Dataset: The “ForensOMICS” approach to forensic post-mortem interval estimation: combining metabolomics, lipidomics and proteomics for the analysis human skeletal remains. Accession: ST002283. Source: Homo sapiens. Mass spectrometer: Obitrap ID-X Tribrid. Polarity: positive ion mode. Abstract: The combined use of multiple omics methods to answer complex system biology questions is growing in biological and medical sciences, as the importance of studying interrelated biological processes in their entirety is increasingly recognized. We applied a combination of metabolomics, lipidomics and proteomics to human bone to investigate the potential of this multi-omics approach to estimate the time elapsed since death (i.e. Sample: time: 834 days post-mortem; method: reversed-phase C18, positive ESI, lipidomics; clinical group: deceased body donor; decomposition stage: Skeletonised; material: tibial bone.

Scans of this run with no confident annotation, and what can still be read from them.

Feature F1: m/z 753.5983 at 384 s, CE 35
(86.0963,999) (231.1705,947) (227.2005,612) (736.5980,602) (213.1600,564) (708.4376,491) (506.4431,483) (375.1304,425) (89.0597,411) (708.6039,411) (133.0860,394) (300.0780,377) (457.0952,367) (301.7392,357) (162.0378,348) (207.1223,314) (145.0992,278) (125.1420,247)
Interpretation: Small ions: 89.0597 C4H9O2+, 86.0963 C5H12N+.

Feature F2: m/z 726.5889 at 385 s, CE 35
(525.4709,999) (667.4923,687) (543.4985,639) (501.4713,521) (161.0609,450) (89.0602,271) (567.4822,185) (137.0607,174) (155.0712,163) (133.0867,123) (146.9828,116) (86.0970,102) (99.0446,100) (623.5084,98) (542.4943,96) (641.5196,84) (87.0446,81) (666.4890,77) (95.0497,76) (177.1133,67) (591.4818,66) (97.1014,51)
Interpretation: Ion formula probably C42H80NO8+. This spectrum alone may not be enough to confirm it. The spectrum may be mixed.

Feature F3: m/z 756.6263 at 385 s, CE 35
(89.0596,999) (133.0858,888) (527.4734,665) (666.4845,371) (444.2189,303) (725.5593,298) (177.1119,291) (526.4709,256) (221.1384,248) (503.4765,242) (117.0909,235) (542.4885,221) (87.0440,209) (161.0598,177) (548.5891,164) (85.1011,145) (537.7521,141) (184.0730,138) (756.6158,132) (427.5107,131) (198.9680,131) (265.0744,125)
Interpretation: Small ions: 117.0909 C6H13O2+, 89.0596 C4H9O2+, 87.0440 C4H7O2+, 85.1011 C6H13+. The spectrum may be mixed.

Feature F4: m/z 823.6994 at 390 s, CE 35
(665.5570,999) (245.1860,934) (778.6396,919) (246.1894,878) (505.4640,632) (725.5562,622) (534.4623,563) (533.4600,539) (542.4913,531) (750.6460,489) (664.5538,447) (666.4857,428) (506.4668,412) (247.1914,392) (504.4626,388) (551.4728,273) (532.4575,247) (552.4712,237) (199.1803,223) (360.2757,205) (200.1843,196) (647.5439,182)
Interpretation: Precursor loses C2H7N to 778.6396.

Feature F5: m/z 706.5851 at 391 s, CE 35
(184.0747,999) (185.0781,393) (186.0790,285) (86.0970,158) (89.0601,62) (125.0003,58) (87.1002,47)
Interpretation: Small ions: 89.0601 C4H9O2+, 86.0970 C5H12N+.

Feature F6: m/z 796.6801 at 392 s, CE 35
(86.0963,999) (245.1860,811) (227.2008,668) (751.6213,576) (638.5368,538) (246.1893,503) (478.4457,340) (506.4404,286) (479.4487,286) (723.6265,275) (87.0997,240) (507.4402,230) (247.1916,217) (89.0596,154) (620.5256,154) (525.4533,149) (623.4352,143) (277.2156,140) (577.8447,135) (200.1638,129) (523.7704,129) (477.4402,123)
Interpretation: Precursor loses C2H7N to 751.6213. Small ions: 89.0596 C4H9O2+, 86.0963 C5H12N+.

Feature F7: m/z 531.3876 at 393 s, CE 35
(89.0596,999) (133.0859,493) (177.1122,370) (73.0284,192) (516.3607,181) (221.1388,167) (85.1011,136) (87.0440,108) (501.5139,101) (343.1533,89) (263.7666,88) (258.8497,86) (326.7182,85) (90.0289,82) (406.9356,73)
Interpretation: Small ions: 89.0596 C4H9O2+, 87.0440 C4H7O2+, 85.1011 C6H13+, 73.0284 C3H5O2+. Formula candidates: C27H56NaO8+ (61% of fragment height); C29H55O8+ (61% of fragment height).

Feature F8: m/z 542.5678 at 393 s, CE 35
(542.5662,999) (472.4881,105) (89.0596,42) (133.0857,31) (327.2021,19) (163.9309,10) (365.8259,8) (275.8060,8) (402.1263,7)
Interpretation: Small ions: 89.0596 C4H9O2+.
